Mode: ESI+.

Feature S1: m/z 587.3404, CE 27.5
Dominant (>25%)	72.082 [C4H10N+] 357.177 [C15H25N4O6+]
Intermediate (5-25%)	55.055 [C4H7+] 115.087 [C5H11N2O+] 143.082 [C6H11N2O2+] 143.118 [C7H15N2O+] 171.113 [C8H15N2O2+] 187.108 [C8H15N2O3+] 197.129 [C10H17N2O2+] 215.103 [C9H15N2O4+] 242.150 [C11H20N3O3+] 286.140 [C12H20N3O5+] 428.251 [C19H34N5O6+] 456.245 [C20H34N5O7+]
-> Best ion formula, uncertain: C26H47N6O9+.

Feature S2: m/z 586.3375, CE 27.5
Dominant (>25%)	70.066 [C4H8N+] 116.071 [C5H10NO2+]
-> Best ion formula, uncertain: C33H48NO8+.

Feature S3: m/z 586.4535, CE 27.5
Dominant (>25%)	57.071 [C4H9+] 89.060 [C4H9O2+] 133.086 [C6H13O3+]
Intermediate (5-25%)	71.086 [C5H11+] 73.066 [C4H9O+] 85.102 [C6H13+] 87.045 [C4H7O2+] 105.070 [C8H9+] 117.091 [C6H13O2+] 119.086 [C9H11+] 177.112 [C8H17O4+] 243.232 [C15H31O2+] 287.258 [C17H35O3+] 569.427 [C29H61O10+ (NH3 lost)]
-> [M+NH4]+ of C29H60O10; a weak lead is CCCCCCCCCCCOCCOCCOCCOCCOCCOCCOCCOCCOCCO or something close to it. Class: Organooxygen compounds.
Chance of each structure for C29H60O10 [M+NH4]+: CCCCCCCCCCCOCCOCCOCCOCCOCCOCCOCCOCCOCCO (0.61); not listed (0.39)

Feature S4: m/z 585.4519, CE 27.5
Dominant (>25%)	55.055 [C4H7+] 67.055 [C5H7+] 69.071 [C5H9+] 79.055 [C6H7+] 81.071 [C6H9+] 91.055 [C7H7+] 93.071 [C7H9+] 95.086 [C7H11+] 105.070 [C8H9+] 107.086 [C8H11+] 119.086 [C9H11+] 133.101 [C10H13+] 249.110 585.452 [precursor]
-> Best ion formula, uncertain: C37H61O5+.

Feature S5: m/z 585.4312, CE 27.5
Dominant (>25%)	79.055 [C6H7+] 81.071 [C6H9+] 91.055 [C7H7+] 93.071 [C7H9+] 95.086 [C7H11+] 105.070 [C8H9+] 107.086 [C8H11+] 109.065 [C7H9O+] 119.086 [C9H11+] 121.102 [C9H13+] 131.086 [C10H11+] 133.101 [C10H13+] 145.101 [C11H13+] 159.117 [C12H15+]
-> Tentatively Antheraxanthin, CC(C=CC=C(C)C=CC1=C(C)CC(O)CC1(C)C)=CC=CC=C(C)C=CC=C(C)C=CC12OC1(C)CC(O)CC2(C)C (C40H56O3, [M+H]+). Class: Prenol lipids.
Chance of each structure for C40H56O3 [M+H]+: Antheraxanthin, CC(C=CC=C(C)C=CC1=C(C)CC(O)CC1(C)C)=CC=CC=C(C)C=CC=C(C)C=CC12OC1(C)CC(O)CC2(C)C (0.51); Flavoxanthin, CC(C=CC=C(C)C=CC1C(C)=CC(O)CC1(C)C)=CC=CC=C(C)C=CC=C(C)C1C=C2C(C)(C)CC(O)CC2(C)O1 (0.14); CC(C=CC=C(C)C=CC1C(C)=CC(O)CC1(C)C)=CC=CC=C(C)C=CC=C(C)C=CC1(O)C(C)=CC(O)CC1(C)C (0.07); not listed (0.28)

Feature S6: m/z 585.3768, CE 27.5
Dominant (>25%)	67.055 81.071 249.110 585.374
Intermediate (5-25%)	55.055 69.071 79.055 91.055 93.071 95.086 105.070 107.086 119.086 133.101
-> Small ions: 133.101 C10H13+, 119.086 C9H11+, 107.086 C8H11+, 105.070 C8H9+, 95.086 C7H11+, 93.071 C7H9+, 91.055 C7H7+, 81.071 C6H9+.

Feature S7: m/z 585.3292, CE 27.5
Dominant (>25%)	55.055 [C4H7+] 67.055 [C5H7+] 69.071 [C5H9+] 79.055 [C6H7+] 81.071 [C6H9+] 91.055 [C7H7+] 93.071 [C7H9+] 95.086 [C7H11+] 105.070 [C8H9+] 107.086 [C8H11+] 119.086 [C9H11+] 131.086 [C10H11+] 133.101 [C10H13+] 145.101 [C11H13+]
-> Best ion formula, uncertain: C30H49O11+.

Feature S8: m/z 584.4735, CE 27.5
Dominant (>25%)	57.071 [C4H9+] 71.086 [C5H11+] 89.060 [C4H9O2+] 133.086 [C6H13O3+]
Intermediate (5-25%)	67.055 [C5H7+] 73.066 [C4H9O+] 79.055 [C6H7+] 81.071 [C6H9+] 83.086 [C6H11+] 85.102 [C6H13+] 93.071 [C7H9+] 177.112 [C8H17O4+] 285.280 [C18H37O2+] 371.228 [C16H35O9+]
-> [M+NH4]+ of C30H62O9; a weak lead is CCCCCCCCCCCCCCOCCOCCOCCOCCOCCOCCOCCOCCO or something close to it.
Chance of each structure for C30H62O9 [M+NH4]+: CCCCCCCCCCCCCCOCCOCCOCCOCCOCCOCCOCCOCCO (0.58); not listed (0.42)

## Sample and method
Organism listed for the study: Lycium chinense
Mass spectrometer: Q Exactive
Project: Reference metabolome of Lycium chinense, several tissues, redundant spectra removed
